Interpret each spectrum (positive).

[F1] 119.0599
strong (>30%): 50.0143 51.0223 [C4H3+ (loss of C3H4N2)]
medium (5-30%): 52.0264 55.9331 62.0129
Call: Likely formula C7H6N2 ([M+H]+, ion C7H7N2+). (p = 0.85). Elutes at 70 s.

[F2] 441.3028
strong (>30%): 57.0332 [C3H5O+] 59.0486 [C3H7O+]
medium (5-30%): 55.0173 [C3H3O+] 55.0551 [C4H7+] 73.0279 [C3H5O2+] 79.0546 [C6H7+] 81.0698 [C6H9+] 96.0433 110.0976 138.0505
weak (<5%): 106.0683 117.0545 [C5H9O3+] 333.7722
Call: Tentative composition C21H45O9+. (p = 0.57). Elutes at 85 s.
Candidates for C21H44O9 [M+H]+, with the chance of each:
  CC(O)COC(C)COC(CO)COC(C)COC(C)COC(C)COC(C)CO (in silico), p=0.09
  CC(O)COC(C)COC(C)COC(C)COC(C)COC(C)COCC(O)CO, p=0.03
  not listed, p=0.88

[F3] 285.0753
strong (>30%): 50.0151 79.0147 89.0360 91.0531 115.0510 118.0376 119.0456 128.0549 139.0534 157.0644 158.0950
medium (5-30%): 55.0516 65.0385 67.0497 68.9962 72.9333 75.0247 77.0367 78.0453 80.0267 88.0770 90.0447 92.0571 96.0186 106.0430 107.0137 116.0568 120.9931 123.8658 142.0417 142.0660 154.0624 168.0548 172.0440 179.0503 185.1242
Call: Composition C16H13O5+; not identified further. Some main peaks are unassigned, so the spectrum may be mixed. Elutes at 90 s.

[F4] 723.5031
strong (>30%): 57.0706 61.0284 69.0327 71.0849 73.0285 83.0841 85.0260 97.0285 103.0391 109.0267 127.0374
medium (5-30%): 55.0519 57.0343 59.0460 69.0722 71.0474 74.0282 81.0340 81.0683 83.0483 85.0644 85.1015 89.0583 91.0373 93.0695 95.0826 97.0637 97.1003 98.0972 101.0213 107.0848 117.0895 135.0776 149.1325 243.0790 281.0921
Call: Fragments with one fitting formula: 149.1325 C11H17+, 98.0972 C6H12N+, 97.1003 C7H13+, 91.0373 C3H7O3+, 89.0583 C4H9O2+, 85.1015 C6H13+, 83.0841 C6H11+, 73.0285 C3H5O2+, 71.0849 C5H11+, 61.0284 C2H5O2+, 57.0706 C4H9+, 57.0343 C3H5O+. Formula: undetermined. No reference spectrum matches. Elutes at 194 s.

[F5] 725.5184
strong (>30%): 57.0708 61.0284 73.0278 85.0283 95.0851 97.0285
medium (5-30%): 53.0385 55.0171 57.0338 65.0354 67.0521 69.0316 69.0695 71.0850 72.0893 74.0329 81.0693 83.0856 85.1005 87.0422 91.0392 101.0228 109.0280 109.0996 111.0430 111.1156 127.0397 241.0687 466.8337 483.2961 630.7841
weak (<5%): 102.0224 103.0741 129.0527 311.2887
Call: Fragments with one fitting formula: 111.1156 C8H15+, 87.0422 C4H7O2+, 85.1005 C6H13+, 85.0283 C4H5O2+, 83.0856 C6H11+, 73.0278 C3H5O2+, 71.0850 C5H11+, 69.0695 C5H9+, 61.0284 C2H5O2+, 57.0708 C4H9+, 57.0338 C3H5O+, 55.0171 C3H3O+, 53.0385 C4H5+. Formula candidates: C41H73O10+ (score 0.17, explains 93%). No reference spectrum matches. Elutes at 200 s.

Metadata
Sample origin: Antarctic bacteria
Mass spectrometer: Agilent QTOF
Preparation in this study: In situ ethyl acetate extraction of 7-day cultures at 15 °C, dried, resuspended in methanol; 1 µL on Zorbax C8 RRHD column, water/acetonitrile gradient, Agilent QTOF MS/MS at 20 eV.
Medium: ISP4
Dataset: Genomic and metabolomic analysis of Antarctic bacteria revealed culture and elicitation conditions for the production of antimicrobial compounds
Keywords: Metabolome, Antarctic, Bacteria
